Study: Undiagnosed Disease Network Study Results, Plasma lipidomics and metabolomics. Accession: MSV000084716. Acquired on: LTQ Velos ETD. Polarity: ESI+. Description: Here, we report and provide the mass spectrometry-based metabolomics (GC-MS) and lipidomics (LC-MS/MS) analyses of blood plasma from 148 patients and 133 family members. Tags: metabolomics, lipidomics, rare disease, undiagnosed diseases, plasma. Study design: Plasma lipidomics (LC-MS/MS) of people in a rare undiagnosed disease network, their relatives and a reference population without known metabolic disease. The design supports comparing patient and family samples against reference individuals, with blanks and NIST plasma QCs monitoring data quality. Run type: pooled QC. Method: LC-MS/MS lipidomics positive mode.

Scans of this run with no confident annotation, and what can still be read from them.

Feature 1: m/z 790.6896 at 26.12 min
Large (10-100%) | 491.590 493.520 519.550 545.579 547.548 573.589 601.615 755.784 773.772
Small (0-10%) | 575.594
Best ion formula, uncertain: C49H92NO6+. A better scan would help confirm this.

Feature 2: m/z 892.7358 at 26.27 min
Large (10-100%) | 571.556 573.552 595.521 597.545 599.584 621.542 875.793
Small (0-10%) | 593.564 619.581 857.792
Best ion formula, uncertain: C57H98NO6+. A better scan would help confirm this.

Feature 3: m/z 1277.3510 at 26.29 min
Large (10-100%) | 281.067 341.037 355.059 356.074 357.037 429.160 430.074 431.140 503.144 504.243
Reads as siloxane background ion. A better scan would help confirm this. Confidence 0.93.

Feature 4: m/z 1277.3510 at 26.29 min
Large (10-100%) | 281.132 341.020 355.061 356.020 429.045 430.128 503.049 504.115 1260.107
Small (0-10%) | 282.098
Reads as siloxane background ion. A better scan would help confirm this. Confidence 0.93.

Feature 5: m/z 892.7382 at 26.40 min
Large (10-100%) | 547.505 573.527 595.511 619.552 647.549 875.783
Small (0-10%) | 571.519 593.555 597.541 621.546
Composition C57H98NO6+; not identified further. A better scan would help confirm this.

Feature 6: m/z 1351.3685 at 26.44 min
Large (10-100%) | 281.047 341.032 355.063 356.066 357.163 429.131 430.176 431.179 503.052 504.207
Reads as siloxane background ion. A better scan would help confirm this. Confidence 0.93.

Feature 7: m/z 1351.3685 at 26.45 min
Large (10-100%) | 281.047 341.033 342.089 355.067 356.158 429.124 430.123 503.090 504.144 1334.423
Reads as siloxane background ion. A better scan would help confirm this. Confidence 0.93.

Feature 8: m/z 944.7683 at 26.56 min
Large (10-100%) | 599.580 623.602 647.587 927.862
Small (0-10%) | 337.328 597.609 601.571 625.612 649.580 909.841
Best ion formula, uncertain: C61H102NO6+.

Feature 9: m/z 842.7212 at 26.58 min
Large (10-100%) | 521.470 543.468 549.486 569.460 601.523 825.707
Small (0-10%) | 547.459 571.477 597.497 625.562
Composition C53H96NO6+; not identified further. A better scan would help confirm this.

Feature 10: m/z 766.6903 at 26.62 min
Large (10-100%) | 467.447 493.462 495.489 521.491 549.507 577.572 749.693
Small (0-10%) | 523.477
Best ion formula, uncertain: C47H92NO6+.
Peak formulas, by exact mass: 521.491: C34H65O3+; 493.462: C32H61O3+; 467.447: C30H59O3+

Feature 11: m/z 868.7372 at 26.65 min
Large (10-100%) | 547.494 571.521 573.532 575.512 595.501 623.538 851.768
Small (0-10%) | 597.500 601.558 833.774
Composition C55H98NO6+; not identified further. A better scan would help confirm this.

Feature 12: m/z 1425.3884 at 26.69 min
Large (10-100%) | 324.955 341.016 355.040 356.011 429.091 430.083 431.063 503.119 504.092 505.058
Reads as siloxane background ion. A better scan would help confirm this. Confidence 0.93.

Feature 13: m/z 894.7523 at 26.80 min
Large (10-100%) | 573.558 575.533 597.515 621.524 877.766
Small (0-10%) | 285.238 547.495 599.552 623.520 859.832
Best ion formula, uncertain: C57H100NO6+. Much of the strong signal is not assigned to this ion.

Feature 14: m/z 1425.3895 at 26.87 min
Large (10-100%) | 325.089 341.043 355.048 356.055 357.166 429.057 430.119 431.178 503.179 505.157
Reads as siloxane background ion. A better scan would help confirm this. Confidence 0.93.

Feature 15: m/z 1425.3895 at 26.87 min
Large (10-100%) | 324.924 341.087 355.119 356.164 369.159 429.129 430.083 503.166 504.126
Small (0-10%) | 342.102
Reads as siloxane background ion. A better scan would help confirm this. Confidence 0.93.

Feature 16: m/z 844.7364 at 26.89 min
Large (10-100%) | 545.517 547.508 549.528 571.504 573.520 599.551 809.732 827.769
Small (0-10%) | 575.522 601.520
Best ion formula, uncertain: C53H98NO6+.

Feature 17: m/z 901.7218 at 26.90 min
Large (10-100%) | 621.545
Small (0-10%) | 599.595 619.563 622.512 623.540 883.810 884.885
Best ion formula, uncertain: C57H98NaO6+.
Peak formulas, by exact mass: 623.540: C42H71O3+; 599.595: C38H79O4+

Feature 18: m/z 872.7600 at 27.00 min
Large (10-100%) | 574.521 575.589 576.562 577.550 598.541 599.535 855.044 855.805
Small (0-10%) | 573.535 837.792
Composition C55H100NO6+; not identified further. The selected precursor is its M+2 isotope peak.

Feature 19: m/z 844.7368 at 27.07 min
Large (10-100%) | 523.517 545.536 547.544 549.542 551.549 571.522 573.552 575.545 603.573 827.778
Best ion formula, uncertain: C53H98NO6+.

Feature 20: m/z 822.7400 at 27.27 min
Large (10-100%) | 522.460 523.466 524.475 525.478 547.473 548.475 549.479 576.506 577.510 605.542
Best ion formula, uncertain: C51H98NO6+. The selected precursor is its M+2 isotope peak.

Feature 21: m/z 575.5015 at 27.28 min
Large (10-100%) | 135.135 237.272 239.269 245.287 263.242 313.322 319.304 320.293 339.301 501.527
Best ion formula, uncertain: C37H67O4+.

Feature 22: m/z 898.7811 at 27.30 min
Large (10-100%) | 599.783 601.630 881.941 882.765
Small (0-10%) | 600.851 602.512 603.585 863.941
Composition C57H104NO6+; not identified further. A better scan would help confirm this.

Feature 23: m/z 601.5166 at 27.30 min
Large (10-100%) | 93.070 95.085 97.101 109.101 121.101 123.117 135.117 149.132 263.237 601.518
Ion C39H69O4+, likely [M+H-H2O]+ of C39H70O5; structure open. Confidence 0.85.
Peak formulas, by exact mass: 601.518: C39H69O4+ (precursor); 263.237: C18H31O+; 149.132: C11H17+; 135.117: C10H15+; 123.117: C9H15+; 121.101: C9H13+; 109.101: C8H13+; 97.101: C7H13+; 95.085: C7H11+; 93.070: C7H9+

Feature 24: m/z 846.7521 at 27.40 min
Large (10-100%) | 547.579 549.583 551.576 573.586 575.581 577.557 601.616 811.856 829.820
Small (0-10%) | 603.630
Composition C53H100NO6+; not identified further. Likely class: Glycerolipids. A better scan would help confirm this. Confidence 0.96.
Peak formulas, by exact mass: 577.557: C38H73O3+; 551.576: C37H75O2+; 547.579: C38H75O+

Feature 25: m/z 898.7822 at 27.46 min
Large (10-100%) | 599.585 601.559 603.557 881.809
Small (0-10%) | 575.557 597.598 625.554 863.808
Composition C57H104NO6+; not identified further. A better scan would help confirm this. Much of the strong signal is not assigned to this ion.

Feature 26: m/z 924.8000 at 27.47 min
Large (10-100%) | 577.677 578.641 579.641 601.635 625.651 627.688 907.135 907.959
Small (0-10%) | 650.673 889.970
Best ion formula, uncertain: C59H106NO6+.

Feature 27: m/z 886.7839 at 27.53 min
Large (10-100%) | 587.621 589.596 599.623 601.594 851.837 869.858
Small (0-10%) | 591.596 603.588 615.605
Composition C56H104NO6+; not identified further. A better scan would help confirm this.

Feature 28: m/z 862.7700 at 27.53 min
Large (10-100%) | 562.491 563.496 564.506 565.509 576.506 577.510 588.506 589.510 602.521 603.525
Unassigned.

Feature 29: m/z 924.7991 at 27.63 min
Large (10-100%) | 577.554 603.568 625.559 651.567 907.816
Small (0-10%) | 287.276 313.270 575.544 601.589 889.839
Best ion formula, uncertain: C59H106NO6+.

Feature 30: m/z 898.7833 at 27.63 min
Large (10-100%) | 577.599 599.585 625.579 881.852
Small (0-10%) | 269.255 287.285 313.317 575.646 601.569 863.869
Best ion formula, uncertain: C57H104NO6+.

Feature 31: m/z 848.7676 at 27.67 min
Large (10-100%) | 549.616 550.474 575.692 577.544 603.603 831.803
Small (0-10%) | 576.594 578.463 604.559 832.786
Best ion formula, uncertain: C53H102NO6+.

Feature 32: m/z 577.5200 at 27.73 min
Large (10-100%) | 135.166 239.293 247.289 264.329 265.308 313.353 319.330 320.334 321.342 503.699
Composition C37H69O4+; not identified further. A better scan would help confirm this.

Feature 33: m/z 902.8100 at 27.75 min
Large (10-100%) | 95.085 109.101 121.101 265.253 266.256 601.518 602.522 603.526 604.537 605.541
Composition C57H108NO6+; not identified further. A better scan would help confirm this.

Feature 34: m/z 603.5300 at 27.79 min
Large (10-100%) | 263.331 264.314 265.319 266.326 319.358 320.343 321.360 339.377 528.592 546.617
Composition C39H71O4+; not identified further. A better scan would help confirm this.
